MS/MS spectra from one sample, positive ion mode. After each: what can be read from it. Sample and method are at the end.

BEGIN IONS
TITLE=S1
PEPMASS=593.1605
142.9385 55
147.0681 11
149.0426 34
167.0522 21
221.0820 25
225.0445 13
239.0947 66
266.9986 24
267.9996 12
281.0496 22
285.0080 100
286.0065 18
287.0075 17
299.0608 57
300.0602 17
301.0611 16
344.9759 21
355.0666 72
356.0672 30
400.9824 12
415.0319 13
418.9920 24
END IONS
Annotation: Unknown. RT = 816 s

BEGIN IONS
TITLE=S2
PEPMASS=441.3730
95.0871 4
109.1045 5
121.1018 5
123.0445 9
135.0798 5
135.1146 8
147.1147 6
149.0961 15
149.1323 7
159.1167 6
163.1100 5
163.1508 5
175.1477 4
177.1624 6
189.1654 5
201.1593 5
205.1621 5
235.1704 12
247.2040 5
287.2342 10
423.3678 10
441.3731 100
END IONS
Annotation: Ion formula C30H49O2+; adduct and structure open. A better scan would help confirm this. RT = 799 s

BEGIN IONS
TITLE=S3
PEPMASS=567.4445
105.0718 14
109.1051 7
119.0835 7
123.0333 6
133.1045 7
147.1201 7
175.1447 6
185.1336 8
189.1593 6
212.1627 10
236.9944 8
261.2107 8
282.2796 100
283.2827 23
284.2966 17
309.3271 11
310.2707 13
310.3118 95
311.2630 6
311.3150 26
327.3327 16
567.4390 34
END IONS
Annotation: No annotation. RT = 810 s

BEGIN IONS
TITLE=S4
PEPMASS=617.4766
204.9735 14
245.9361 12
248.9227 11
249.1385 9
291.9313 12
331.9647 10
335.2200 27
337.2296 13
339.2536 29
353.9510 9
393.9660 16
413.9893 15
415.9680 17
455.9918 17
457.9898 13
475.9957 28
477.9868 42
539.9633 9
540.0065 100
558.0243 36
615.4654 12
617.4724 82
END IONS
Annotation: Tentative composition C36H66NaO6+. A better scan would help confirm this. Some main peaks are unassigned, so the spectrum may be mixed. RT = 824 s

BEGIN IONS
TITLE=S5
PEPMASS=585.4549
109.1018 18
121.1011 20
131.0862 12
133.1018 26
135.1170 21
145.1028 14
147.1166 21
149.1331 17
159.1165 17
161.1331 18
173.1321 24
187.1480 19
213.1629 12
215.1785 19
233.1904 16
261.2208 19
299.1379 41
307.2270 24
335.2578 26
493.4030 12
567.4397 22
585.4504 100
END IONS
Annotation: Tentative composition C37H61O5+. Estimated probability 0.80. RT = 806 s.
Assigned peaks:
  585.4504 C37H61O5+ precursor
  567.4397 C37H59O4+ (loss of H2O)
  493.4030 C34H53O2+ (loss of C3H8O3)
  335.2578 C21H35O3+
  307.2270 C19H31O3+
  261.2208 C18H29O+
  233.1904 C16H25O+
  215.1785 C16H23+
  213.1629 C16H21+
  187.1480 C14H19+
  173.1321 C13H17+
  161.1331 C12H17+
  159.1165 C12H15+
  149.1331 C11H17+
  147.1166 C11H15+
  135.1170 C10H15+
  133.1018 C10H13+
  131.0862 C10H11+
  121.1011 C9H13+
  109.1018 C8H13+

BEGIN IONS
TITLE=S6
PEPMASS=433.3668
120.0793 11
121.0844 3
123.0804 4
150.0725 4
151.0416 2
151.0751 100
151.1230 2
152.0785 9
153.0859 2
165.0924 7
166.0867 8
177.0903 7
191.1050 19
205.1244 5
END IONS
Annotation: Formula candidates: C28H49O3+ (38% of fragment height). RT = 768 s

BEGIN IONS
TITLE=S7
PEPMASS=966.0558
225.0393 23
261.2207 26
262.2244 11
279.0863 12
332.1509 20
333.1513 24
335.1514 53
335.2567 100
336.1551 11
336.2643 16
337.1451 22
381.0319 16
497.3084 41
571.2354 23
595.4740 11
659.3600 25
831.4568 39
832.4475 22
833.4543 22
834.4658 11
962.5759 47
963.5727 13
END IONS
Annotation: No confident match or formula. RT = 772 s

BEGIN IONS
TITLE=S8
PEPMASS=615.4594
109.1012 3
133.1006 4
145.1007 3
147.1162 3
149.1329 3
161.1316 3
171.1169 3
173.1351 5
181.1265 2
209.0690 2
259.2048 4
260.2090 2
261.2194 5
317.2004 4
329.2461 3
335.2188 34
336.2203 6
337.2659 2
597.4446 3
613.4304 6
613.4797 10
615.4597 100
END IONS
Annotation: Tentative composition C36H64NaO6+. A better scan would help confirm this. Estimated probability 0.78. RT = 779 s.
Assigned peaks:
  615.4597 C36H64NaO6+ precursor
  335.2188 C18H32NaO4+
  261.2194 C16H30NaO+
  171.1169 C13H15+
  149.1329 C11H17+
  147.1162 C11H15+
  145.1007 C11H13+
  133.1006 C10H13+
  109.1012 C8H13+

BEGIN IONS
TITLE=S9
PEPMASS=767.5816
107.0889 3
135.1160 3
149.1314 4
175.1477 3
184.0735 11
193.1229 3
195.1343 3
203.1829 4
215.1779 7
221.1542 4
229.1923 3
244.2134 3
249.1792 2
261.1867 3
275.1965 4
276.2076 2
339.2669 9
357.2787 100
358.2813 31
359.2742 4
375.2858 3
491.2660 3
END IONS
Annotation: [M+H]+ of C48H78O7; a weak lead is CC(CCC(=O)OC1CCC2(C)C(CCC3C2CC(O)C2(C)C(C(C)CCC(=O)O)CCC32)C1)C1CCC2C3CCC4CC(O)CCC4(C)C3CC(O)C12C or something close to it. A better scan would help confirm this. Estimated probability 0.51. RT = 833 s.
Possible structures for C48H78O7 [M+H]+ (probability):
  CC(CCC(=O)OC1CCC2(C)C(C1)CC(O)C1C2CCC2(C)C(C(C)CCC(=O)O)CCC12)C1CCC2C3C(O)CC4CC(O)CCC4(C)C3CCC12C, p=10%
  CC(CCC(=O)OC1CCC2(C)C(CCC3C2CC(O)C2(C)C(C(C)CCC(=O)O)CCC32)C1)C1CCC2C3CCC4CC(O)CCC4(C)C3CC(O)C12C, p=7%
  CC(CCC(=O)O)C1CCC2C3C(O)CC4CC(OC(=O)CCC(C)C5CCC6C7CCC8CC(O)CCC8(C)C7CC(O)C56C)CCC4(C)C3CCC12C, p=3%
  CC(CCC(=O)OC1CCC2(C)C(C1)CC(O)C1C2CCC2(C)C(C(C)CCC(=O)O)CCC12)C1CCC2C3CC(O)C4CC(O)CCC4(C)C3CCC12C, p=3%
  CC(CCC(=O)OC1CC2CC(O)CCC2(C)C2CCC3(C)C(C(C)CCC(=O)O)CCC3C12)C1CCC2C3C(O)CC4CC(O)CCC4(C)C3CCC12C, p=3%
  not listed, p=74%
Assigned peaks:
  357.2787 C24H37O2+
  339.2669 C24H35O+
  184.0735 C9H12O4+•

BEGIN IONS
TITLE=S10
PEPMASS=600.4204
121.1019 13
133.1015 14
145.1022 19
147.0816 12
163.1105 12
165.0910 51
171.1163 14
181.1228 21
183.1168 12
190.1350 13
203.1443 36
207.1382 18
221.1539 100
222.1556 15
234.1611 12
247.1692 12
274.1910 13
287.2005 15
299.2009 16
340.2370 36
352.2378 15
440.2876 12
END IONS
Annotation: Low-mass fragments fit 171.1163 C13H15+, 145.1022 C11H13+, 133.1015 C10H13+, 121.1019 C9H13+. RT = 779 s

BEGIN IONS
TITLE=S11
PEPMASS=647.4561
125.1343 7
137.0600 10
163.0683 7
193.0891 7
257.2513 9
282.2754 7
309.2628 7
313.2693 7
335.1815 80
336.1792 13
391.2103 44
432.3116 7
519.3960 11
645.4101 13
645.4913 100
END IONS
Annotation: Tentative composition C36H64NaO8+. A better scan would help confirm this. RT = 834 s

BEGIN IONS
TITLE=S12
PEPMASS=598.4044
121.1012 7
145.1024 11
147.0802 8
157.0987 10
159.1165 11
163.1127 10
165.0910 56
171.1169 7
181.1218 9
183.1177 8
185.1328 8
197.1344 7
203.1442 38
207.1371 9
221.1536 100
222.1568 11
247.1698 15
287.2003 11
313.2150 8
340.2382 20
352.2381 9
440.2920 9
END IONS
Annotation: Low-mass fragments fit 171.1169 C13H15+, 163.1127 C11H15O+, 159.1165 C12H15+, 121.1012 C9H13+. RT = 797 s

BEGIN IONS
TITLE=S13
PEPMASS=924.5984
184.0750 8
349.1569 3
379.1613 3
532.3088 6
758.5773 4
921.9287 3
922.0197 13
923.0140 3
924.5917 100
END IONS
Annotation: Likely formula C50H86NO12P ([M+H]+, ion C50H87NO12P+). RT = 826 s

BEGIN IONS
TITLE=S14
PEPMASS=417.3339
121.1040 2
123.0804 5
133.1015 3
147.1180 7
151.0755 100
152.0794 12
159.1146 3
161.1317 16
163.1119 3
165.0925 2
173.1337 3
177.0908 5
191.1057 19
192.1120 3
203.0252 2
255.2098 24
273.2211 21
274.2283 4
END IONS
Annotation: Formula candidates: C22H45N2O5+ (73% of fragment height). RT = 757 s

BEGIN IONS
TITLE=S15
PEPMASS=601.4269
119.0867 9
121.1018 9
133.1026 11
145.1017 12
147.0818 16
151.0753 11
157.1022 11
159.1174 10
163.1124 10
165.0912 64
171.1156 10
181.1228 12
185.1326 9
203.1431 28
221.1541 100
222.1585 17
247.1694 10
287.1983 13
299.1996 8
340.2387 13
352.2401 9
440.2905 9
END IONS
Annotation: Tentative composition C40H57O4+. Estimated probability 0.79. RT = 775 s.
Assigned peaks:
  340.2387 C23H32O2+•
  299.1996 C20H27O2+
  247.1694 C16H23O2+
  221.1541 C14H21O2+
  203.1431 C14H19O+
  185.1326 C14H17+
  181.1228 C11H17O2+
  165.0912 C10H13O2+
  163.1124 C11H15O+
  159.1174 C12H15+
  157.1022 C12H13+
  151.0753 C9H11O2+
  145.1017 C11H13+
  121.1018 C9H13+

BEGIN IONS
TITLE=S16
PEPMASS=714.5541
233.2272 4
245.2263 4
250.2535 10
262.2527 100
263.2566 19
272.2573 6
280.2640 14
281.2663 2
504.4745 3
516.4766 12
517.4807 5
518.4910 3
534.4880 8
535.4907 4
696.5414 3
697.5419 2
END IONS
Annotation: Likely formula C40H75NO9 ([M+H]+, ion C40H76NO9+). Estimated probability 0.99. RT = 803 s.
Assigned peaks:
  534.4880 C34H64NO3+ (loss of C6H12O6)
  516.4766 C34H62NO2+ (loss of C6H14O7)
  280.2640 C18H34NO+
  272.2573 C16H34NO2+
  262.2527 C18H32N+
  250.2535 C17H32N+
  245.2263 C18H29+
  233.2272 C17H29+

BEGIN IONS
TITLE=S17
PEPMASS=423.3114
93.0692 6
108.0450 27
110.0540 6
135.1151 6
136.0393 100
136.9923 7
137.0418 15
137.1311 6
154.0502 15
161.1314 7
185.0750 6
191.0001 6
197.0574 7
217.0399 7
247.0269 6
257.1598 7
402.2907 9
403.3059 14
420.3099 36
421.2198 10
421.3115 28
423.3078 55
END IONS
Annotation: Low-mass fragments fit 154.0502 C7H8NO3+, 108.0450 C6H6NO+, 93.0692 C7H9+. RT = 764 s

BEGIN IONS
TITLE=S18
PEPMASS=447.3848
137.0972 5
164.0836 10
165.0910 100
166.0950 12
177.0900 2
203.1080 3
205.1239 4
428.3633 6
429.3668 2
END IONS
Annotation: Tentative composition C29H51O3+. Another ion of the same compound would help confirm this. Estimated probability 0.74. RT = 796 s.
Assigned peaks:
  165.0910 C10H13O2+
  164.0836 C10H12O2+•
  137.0972 C9H13O+

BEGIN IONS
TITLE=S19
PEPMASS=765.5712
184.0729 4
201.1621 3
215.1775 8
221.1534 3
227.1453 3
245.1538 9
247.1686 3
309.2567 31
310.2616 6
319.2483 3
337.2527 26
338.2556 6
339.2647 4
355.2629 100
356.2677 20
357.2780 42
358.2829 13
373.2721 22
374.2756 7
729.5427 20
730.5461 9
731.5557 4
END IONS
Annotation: Tentative composition C48H77O7+. Estimated probability 0.51. RT = 787 s.
Possible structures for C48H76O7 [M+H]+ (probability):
  CC(CCC(=O)OC1CCC2(C)C(CCC3C2CC(O)C2(C)C(C(C)CCC(=O)O)CCC32)C1)C1CCC2C3CCC4CC(O)CCC4(C)C3CC(=O)C12C, p=16%
  not listed, p=84%
Assigned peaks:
  729.5427 C48H73O5+ (loss of 2 H2O)
  373.2721 C24H37O3+
  357.2780 C24H37O2+
  355.2629 C24H35O2+
  337.2527 C24H33O+
  309.2567 C23H33+
  245.1538 C16H21O2+

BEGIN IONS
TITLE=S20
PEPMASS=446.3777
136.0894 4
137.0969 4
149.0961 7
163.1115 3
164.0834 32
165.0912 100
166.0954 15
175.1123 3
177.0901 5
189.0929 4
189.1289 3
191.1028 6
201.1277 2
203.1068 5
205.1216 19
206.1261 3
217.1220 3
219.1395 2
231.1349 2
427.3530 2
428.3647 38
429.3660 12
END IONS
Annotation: Losses from the precursor: H2O to 428.3647. Formula candidates: C25H53NO3P+ (74% of fragment height); C27H48N3O2+ (72% of fragment height). RT = 793 s

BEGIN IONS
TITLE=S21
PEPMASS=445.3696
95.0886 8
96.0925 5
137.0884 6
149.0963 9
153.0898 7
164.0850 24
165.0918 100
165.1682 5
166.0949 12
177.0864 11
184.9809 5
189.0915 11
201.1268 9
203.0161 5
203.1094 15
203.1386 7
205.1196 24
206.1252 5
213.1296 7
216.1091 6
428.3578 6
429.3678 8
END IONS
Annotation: Ion formula C29H49O3+; adduct and structure open. A better scan would help confirm this. Estimated probability 0.98. RT = 787 s.
Assigned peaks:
  201.1268 C14H17O+
  189.0915 C12H13O2+
  165.0918 C10H13O2+
  149.0963 C10H13O+

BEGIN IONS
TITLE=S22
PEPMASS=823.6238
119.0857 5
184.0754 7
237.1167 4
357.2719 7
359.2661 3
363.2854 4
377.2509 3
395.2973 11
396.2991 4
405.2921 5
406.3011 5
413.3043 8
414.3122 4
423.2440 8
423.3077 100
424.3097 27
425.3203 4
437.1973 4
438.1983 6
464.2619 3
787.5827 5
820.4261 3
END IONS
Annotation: Tentative composition C46H88NaO10+. Estimated probability 0.81. RT = 763 s.
Assigned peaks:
  423.3077 C23H44NaO5+
  119.0857 C9H11+

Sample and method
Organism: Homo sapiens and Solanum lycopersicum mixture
Acquired on: maXis
Preparation in this study: Extraction in 70/30 MeOH/water, Oasis HLB SPE, resuspension with amitriptyline internal standard. UHPLC on Kinetex C18 or C18 polar columns, Maxis II qTOF, positive mode, triplicate injections.
Material: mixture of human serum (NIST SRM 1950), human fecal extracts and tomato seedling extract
Extract: 70/30 methanol/water, SPE Oasis HLB
Serum percent: 20
Study: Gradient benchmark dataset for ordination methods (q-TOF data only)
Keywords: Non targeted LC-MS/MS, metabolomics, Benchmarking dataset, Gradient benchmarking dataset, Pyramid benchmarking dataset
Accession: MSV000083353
